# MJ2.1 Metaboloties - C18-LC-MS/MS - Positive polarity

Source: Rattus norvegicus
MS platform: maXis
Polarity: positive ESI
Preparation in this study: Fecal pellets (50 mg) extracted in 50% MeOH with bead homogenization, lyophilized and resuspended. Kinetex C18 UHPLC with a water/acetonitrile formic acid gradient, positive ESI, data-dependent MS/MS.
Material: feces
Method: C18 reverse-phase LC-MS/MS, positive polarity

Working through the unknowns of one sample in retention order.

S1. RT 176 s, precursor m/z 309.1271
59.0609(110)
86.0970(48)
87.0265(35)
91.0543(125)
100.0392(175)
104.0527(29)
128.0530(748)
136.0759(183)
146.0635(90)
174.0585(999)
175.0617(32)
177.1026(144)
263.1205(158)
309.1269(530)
Likely benzylpenilloic acid, CC1(C)SC(CNC(=O)Cc2ccccc2)NC1C(=O)O (C15H20N2O3S, [M+H]+). Likely class: Carboxylic acids and derivatives. Estimated probability 0.77.
Peaks: 309.1269 C15H21N2O3S+ precursor; 263.1205 C14H19N2OS+ (loss of CH2O2); 177.1026 C10H13N2O+; 174.0585 C7H12NO2S+ from *CC1NC(C(=O)O)C(C)(C)S1; 146.0635 C6H12NOS+; 136.0759 C8H10NO+ from *NC(=O)Cc1ccccc1; 128.0530 C6H10NS+; 100.0392 C4H6NO2+; 91.0543 C7H7+ benzyl/tropylium; 86.0970 C5H12N+; 59.0609 C2H7N2+
Chance of each structure for C15H20N2O3S [M+H]+: benzylpenilloic acid, CC1(C)SC(CNC(=O)Cc2ccccc2)NC1C(=O)O (0.77); something else (0.23)

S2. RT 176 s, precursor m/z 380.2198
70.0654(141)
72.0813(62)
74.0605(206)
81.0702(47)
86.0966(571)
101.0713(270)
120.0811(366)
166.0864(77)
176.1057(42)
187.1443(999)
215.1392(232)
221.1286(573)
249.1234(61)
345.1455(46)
Ion C19H30N3O5+, likely [M+H]+ of C19H29N3O5; structure open. Likely class: Polypeptides. Estimated probability 0.99.
Peaks: 249.1234 C13H17N2O3+; 221.1286 C12H17N2O2+; 215.1392 C10H19N2O3+; 187.1443 C9H19N2O2+; 166.0864 C9H12NO2+; 120.0811 C8H10N+; 101.0713 C4H9N2O+; 86.0966 C5H12N+; 81.0702 C6H9+; 74.0605 C3H8NO+; 72.0813 C4H10N+; 70.0654 C4H8N+
Chance of each structure for C19H29N3O5 [M+H]+: Thr-Phe-Ile, CCC(C)C(NC(=O)C(Cc1ccccc1)NC(=O)C(N)C(C)O)C(=O)O (0.16); Thr-Phe-Leu, CC(C)CC(NC(=O)C(Cc1ccccc1)NC(=O)C(N)C(C)O)C(=O)O (0.05); something else (0.79)

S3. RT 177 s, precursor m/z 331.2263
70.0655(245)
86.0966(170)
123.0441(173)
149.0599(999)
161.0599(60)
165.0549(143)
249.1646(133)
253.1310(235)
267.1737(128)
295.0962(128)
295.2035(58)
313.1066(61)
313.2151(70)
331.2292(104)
Fragments with one fitting formula: 86.0966 C5H12N+, 70.0655 C4H8N+. No confident formula. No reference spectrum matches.

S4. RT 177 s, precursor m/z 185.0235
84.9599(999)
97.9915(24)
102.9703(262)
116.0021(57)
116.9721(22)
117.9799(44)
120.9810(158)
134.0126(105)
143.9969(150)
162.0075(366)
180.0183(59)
Reads as calcium adduct ion (CaC5H9N2O3+). Estimated probability 0.93.

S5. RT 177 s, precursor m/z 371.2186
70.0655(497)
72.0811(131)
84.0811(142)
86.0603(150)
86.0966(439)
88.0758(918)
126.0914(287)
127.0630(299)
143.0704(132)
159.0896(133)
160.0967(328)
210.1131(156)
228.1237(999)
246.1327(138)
Fragments with one fitting formula: 143.0704 C7H11O3+, 88.0758 C4H10NO+, 86.0966 C5H12N+, 86.0603 C4H8NO+, 84.0811 C5H10N+, 72.0811 C4H10N+, 70.0655 C4H8N+. Ranked ion formulas (unconfirmed): C18H31N2O6+ 0.14. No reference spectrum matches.

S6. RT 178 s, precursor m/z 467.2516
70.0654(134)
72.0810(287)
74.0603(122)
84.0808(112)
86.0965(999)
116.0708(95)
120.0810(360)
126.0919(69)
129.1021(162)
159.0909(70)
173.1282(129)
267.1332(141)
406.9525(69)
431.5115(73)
Ion C22H35N4O7+, likely [M+H]+ of C22H34N4O7; structure open. Estimated probability 0.74.
Peaks: 267.1332 C13H19N2O4+; 173.1282 C8H17N2O2+; 159.0909 C10H11N2+; 129.1021 C6H13N2O+; 126.0919 C7H12NO+; 120.0810 C8H10N+; 116.0708 C5H10NO2+; 86.0965 C5H12N+; 84.0808 C5H10N+; 74.0603 C3H8NO+; 72.0810 C4H10N+; 70.0654 C4H8N+

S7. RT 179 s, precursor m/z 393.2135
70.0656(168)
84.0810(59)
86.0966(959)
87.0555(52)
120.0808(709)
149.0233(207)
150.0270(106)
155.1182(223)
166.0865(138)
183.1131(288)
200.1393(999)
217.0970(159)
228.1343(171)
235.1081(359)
[M+H]+ of C19H28N4O5; a weak lead is Leu-Asn-Phe, CC(C)CC(N)C(=O)NC(CC(N)=O)C(=O)NC(Cc1ccccc1)C(=O)O or something close to it. Likely class: Polypeptides. Estimated probability 0.52.
Peaks: 235.1081 C12H15N2O3+; 228.1343 C10H18N3O3+; 217.0970 C12H13N2O2+; 200.1393 C9H18N3O2+; 183.1131 C9H15N2O2+; 166.0865 C9H12NO2+; 155.1182 C8H15N2O+; 149.0233 C8H5O3+; 120.0808 C8H10N+; 87.0555 C3H7N2O+; 86.0966 C5H12N+; 84.0810 C5H10N+; 70.0656 C4H8N+

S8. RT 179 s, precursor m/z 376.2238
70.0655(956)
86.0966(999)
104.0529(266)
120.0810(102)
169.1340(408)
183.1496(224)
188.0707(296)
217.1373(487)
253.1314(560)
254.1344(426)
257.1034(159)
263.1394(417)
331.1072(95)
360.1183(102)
Ion C20H30N3O4+, likely [M+H]+ of C20H29N3O4; structure open. Estimated probability 0.72.
Peaks: 263.1394 C14H19N2O3+; 257.1034 C15H15NO3+•; 253.1314 C13H19NO4+•; 188.0707 C11H10NO2+; 183.1496 C10H19N2O+; 169.1340 C9H17N2O+; 120.0810 C8H10N+; 86.0966 C5H12N+; 70.0655 C4H8N+

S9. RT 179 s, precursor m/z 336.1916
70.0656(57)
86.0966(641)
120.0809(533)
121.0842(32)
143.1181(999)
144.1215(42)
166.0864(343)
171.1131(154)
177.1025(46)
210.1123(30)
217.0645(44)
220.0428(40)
[M+H]+ of C17H25N3O4; a weak lead is Gly-Leu-Phe, CC(C)CC(NC(=O)CN)C(=O)NC(Cc1ccccc1)C(=O)O or something close to it. Estimated probability 0.52.
Peaks: 177.1025 C10H13N2O+; 171.1131 C8H15N2O2+; 166.0864 C9H12NO2+; 143.1181 C7H15N2O+; 120.0809 C8H10N+; 86.0966 C5H12N+; 70.0656 C4H8N+
Chance of each structure for C17H25N3O4 [M+H]+: Gly-Leu-Phe, CC(C)CC(NC(=O)CN)C(=O)NC(Cc1ccccc1)C(=O)O (0.29); Gly-Phe-Leu, CC(C)CC(NC(=O)C(Cc1ccccc1)NC(=O)CN)C(=O)O (0.05); Gly-Phe-Ile, CCC(C)C(NC(=O)C(Cc1ccccc1)NC(=O)CN)C(=O)O (0.05); Gly-Ile-Phe, CCC(C)C(NC(=O)CN)C(=O)NC(Cc1ccccc1)C(=O)O (0.05); something else (0.56)

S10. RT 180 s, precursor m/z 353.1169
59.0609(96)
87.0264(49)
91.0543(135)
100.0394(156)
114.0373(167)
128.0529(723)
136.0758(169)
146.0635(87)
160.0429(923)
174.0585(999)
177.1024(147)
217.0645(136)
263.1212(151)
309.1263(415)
[M+H]+ of C16H20N2O5S; best candidate, uncertain: Benzylpenicilloic acid, CC1(C)SC(C(NC(=O)Cc2ccccc2)C(=O)O)NC1C(=O)O. Likely class: Carboxylic acids and derivatives. Estimated probability 0.70.
Peaks: 309.1263 C15H21N2O3S+ (loss of CO2); 263.1212 C14H19N2OS+ (loss of C2H2O4); 217.0645 C8H13N2O3S+; 177.1024 C10H13N2O+; 174.0585 C7H12NO2S+; 160.0429 C6H10NO2S+; 146.0635 C6H12NOS+; 136.0758 C8H10NO+; 128.0529 C6H10NS+; 114.0373 C5H8NS+; 100.0394 C4H6NO2+; 91.0543 C7H7+; 87.0264 C4H7S+; 59.0609 C2H7N2+
Chance of each structure for C16H20N2O5S [M+H]+: Benzylpenicilloic acid, CC1(C)SC(C(NC(=O)Cc2ccccc2)C(=O)O)NC1C(=O)O (0.70); CC1(C)C(C(=O)O)N2C(=O)C(NC(=O)Cc3ccccc3)C2[SH]1O (0.07); something else (0.23)

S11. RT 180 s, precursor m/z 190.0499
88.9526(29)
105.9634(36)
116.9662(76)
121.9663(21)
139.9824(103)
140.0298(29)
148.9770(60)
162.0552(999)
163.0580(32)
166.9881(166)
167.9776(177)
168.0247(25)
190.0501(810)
[M+H]+ of C10H7NO3; probably Kynurenic acid, O=C(O)c1cc(=O)c2ccccc2[nH]1 or a near isomer. Likely class: Quinolines and derivatives. Estimated probability 0.77.
Peaks: 190.0501 C10H8NO3+ precursor; 162.0552 C9H8NO2+ (loss of CO)
Chance of each structure for C10H7NO3 [M+H]+: Kynurenic acid, O=C(O)c1cc(=O)c2ccccc2[nH]1 (0.39); something else (0.61)

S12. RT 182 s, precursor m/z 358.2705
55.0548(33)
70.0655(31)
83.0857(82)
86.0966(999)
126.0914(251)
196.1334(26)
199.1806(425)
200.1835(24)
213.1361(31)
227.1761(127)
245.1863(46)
Ion C18H36N3O4+, likely [M+H]+ of C18H35N3O4; structure open. Estimated probability 0.96.
Peaks: 245.1863 C12H25N2O3+; 227.1761 C12H23N2O2+; 199.1806 C11H23N2O+; 126.0914 C7H12NO+; 86.0966 C5H12N+; 83.0857 C6H11+
Chance of each structure for C18H35N3O4 [M+H]+: Leu-leu-leu, CC(C)CC(N)C(=O)NC(CC(C)C)C(=O)NC(CC(C)C)C(=O)O (0.15); Ile-Ile-Ile, CCC(C)C(N)C(=O)NC(C(=O)NC(C(=O)O)C(C)CC)C(C)CC (0.04); something else (0.81)

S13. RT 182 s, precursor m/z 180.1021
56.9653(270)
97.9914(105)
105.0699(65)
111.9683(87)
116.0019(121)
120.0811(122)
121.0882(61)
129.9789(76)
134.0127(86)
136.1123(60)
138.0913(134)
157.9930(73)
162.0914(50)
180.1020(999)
The ion is C10H14NO2+. May be an in-source fragment.

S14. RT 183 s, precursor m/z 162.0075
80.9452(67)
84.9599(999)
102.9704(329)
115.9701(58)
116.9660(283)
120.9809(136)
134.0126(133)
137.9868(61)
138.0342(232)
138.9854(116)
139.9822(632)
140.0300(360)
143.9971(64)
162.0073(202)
Reads as inorganic or metal-containing ion. Estimated probability 0.80.

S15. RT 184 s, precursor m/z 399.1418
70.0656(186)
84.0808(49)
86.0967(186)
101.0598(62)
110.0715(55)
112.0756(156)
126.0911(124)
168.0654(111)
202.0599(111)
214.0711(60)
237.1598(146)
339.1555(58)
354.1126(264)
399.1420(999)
Fragments with one fitting formula: 101.0598 C5H9O2+, 86.0967 C5H12N+, 84.0808 C5H10N+, 70.0656 C4H8N+. No confident formula. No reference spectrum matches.

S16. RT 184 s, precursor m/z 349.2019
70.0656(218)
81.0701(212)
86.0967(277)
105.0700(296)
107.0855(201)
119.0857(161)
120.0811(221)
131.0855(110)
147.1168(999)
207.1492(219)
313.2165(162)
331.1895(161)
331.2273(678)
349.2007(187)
Fragments with one fitting formula: 147.1168 C11H15+, 131.0855 C10H11+, 120.0811 C8H10N+, 119.0857 C9H11+, 107.0855 C8H11+, 105.0700 C8H9+, 86.0967 C5H12N+, 81.0701 C6H9+, 70.0656 C4H8N+. No confident formula. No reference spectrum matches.

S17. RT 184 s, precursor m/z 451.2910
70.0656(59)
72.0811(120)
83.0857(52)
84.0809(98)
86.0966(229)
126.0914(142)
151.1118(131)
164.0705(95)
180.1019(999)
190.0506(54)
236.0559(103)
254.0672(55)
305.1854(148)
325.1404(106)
Fragments with one fitting formula: 126.0914 C7H12NO+, 86.0966 C5H12N+, 84.0809 C5H10N+, 83.0857 C6H11+, 72.0811 C4H10N+, 70.0656 C4H8N+. Ranked ion formulas (unconfirmed): C23H39N4O5+ 0.17. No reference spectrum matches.

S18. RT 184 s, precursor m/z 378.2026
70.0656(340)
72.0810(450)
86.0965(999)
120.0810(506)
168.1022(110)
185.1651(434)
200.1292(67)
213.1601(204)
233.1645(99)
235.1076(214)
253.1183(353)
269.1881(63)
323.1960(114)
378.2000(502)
Best ion formula, uncertain: C19H28N3O5+. The call may need more than this one scan. Estimated probability 0.65.
Peaks: 378.2000 C19H28N3O5+ precursor; 323.1960 C17H27N2O4+ (loss of C2HNO); 253.1183 C12H17N2O4+; 235.1076 C12H15N2O3+; 233.1645 C14H21N2O+; 213.1601 C11H21N2O2+; 200.1292 C10H18NO3+; 185.1651 C10H21N2O+; 168.1022 C9H14NO2+; 120.0810 C8H10N+; 86.0965 C5H12N+; 72.0810 C4H10N+; 70.0656 C4H8N+
Chance of each structure for C19H27N3O5 [M+H]+: Tyr-Pro-Val, CC(C)C(NC(=O)C1CCCN1C(=O)C(N)Cc1ccc(O)cc1)C(=O)O (0.46); something else (0.54)

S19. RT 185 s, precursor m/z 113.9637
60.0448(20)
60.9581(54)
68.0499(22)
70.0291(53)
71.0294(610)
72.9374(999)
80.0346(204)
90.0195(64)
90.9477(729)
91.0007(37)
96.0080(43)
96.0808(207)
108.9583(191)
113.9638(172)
Reads as iron adduct ion (FeC2H4NO+). Estimated probability 0.97.

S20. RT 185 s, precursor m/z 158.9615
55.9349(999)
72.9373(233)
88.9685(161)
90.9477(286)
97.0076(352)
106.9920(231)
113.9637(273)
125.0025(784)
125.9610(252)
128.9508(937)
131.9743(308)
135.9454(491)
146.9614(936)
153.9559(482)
Reads as inorganic or metal-containing ion. Estimated probability 0.80.

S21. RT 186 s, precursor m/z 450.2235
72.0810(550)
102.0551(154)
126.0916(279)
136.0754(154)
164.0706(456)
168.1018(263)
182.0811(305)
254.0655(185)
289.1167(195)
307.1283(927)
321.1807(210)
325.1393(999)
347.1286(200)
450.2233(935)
Neutral losses: C5H7NO3 to 321.1807. Ranked ion formulas (unconfirmed): C22H32N3O7+ 0.73. If right, neutral C22H31N3O7, [M+H]+. Under C22H32N3O7+: peaks explained: 325.1393 C15H21N2O6+, 321.1807 C17H25N2O4+, 307.1283 C15H19N2O5+, 289.1167 C15H17N2O4+, 254.0655 C11H12NO6+, 182.0811 C9H12NO3+, 168.1018 C9H14NO2+, 164.0706 C9H10NO2+, 136.0754 C8H10NO+, 126.0916 C7H12NO+, 102.0551 C4H8NO2+, 72.0810 C4H10N+. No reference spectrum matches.

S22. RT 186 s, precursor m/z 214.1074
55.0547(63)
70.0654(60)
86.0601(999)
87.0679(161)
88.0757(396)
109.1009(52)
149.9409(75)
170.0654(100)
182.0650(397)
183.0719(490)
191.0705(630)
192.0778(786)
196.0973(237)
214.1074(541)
The ion is C10H16NO4+. This scan alone may not settle the call. Much of the strong signal is not assigned to this ion.

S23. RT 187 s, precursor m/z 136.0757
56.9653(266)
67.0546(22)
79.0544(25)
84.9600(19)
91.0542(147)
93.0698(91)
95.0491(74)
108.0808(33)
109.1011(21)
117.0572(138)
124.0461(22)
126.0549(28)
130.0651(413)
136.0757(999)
Best ion formula, uncertain: C8H10NO+.

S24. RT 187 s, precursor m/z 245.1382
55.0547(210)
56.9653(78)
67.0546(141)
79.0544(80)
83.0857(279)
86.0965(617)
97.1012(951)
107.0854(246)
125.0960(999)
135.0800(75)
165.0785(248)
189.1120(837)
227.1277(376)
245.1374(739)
Neutral losses: H2O to 227.1277, C6H10O5 to 83.0857. Fragments with one fitting formula: 107.0854 C8H11+, 97.1012 C7H13+, 86.0965 C5H12N+, 83.0857 C6H11+, 79.0544 C6H7+, 67.0546 C5H7+, 55.0547 C4H7+. No confident formula. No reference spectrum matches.

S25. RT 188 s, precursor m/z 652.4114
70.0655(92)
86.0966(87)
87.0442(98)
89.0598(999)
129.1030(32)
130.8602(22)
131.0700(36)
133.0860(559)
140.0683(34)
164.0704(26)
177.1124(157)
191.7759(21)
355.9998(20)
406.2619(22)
Likely HO-PEG14-OH, OCCOCCOCCOCCOCCOCCOCCOCCOCCOCCOCCOCCOCCOCCO (C28H58O15, [M+NH4]+). Likely class: Organooxygen compounds. Estimated probability 0.84.
Peaks: 177.1124 C8H17O4+ from *CCOCCOCCOCCO; 133.0860 C6H13O3+ from *CCOCCOCCO; 89.0598 C4H9O2+ from *CCOCCO; 87.0442 C4H7O2+
Chance of each structure for C28H58O15 [M+NH4]+: HO-PEG14-OH, OCCOCCOCCOCCOCCOCCOCCOCCOCCOCCOCCOCCOCCOCCO (0.84); something else (0.16)

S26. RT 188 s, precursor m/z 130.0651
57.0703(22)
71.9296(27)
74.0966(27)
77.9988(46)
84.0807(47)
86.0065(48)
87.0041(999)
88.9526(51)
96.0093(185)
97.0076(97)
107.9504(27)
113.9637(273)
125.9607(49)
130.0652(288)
The ion is C9H8N+. May be an in-source fragment. Much of the strong signal is not assigned to this ion.

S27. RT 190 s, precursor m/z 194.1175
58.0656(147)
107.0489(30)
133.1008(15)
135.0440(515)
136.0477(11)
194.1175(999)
[M]+ of C11H16NO2; best candidate, uncertain: (4-carboxyphenyl)methyl-trimethylazanium, C[N+](C)(C)Cc1ccc(C(=O)O)cc1. Estimated probability 0.57.
Peaks: 194.1175 C11H16NO2+ precursor; 135.0440 C8H7O2+ (loss of C3H9N); 107.0489 C7H7O+ (loss of C4H9NO); 58.0656 C3H8N+
Chance of each structure for C11H16NO2 [M]+: (4-carboxyphenyl)methyl-trimethylazanium, C[N+](C)(C)Cc1ccc(C(=O)O)cc1 (0.57); (3-carboxyphenyl)methyl-trimethylazanium, C[N+](C)(C)Cc1cccc(C(=O)O)c1 (0.06); something else (0.37)

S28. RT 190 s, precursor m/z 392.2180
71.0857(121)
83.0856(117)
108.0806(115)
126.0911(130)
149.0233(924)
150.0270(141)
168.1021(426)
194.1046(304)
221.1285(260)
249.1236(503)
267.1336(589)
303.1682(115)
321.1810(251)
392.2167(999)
Best ion formula, uncertain: C20H30N3O5+. Estimated probability 0.54.
Peaks: 392.2167 C20H30N3O5+ precursor; 321.1810 C17H25N2O4+ (loss of C3H5NO); 267.1336 C13H19N2O4+; 249.1236 C13H17N2O3+; 221.1285 C12H17N2O2+; 194.1046 C10H14N2O2+•; 168.1021 C9H14NO2+; 149.0233 C8H5O3+; 126.0911 C7H12NO+; 108.0806 C7H10N+; 83.0856 C6H11+; 71.0857 C5H11+

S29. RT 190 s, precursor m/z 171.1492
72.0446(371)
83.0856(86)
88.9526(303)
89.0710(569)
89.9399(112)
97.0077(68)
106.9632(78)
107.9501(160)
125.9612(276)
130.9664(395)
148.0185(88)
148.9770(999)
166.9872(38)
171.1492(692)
Best ion formula, uncertain: C9H19N2O+. Much of the strong signal is not assigned to this ion.
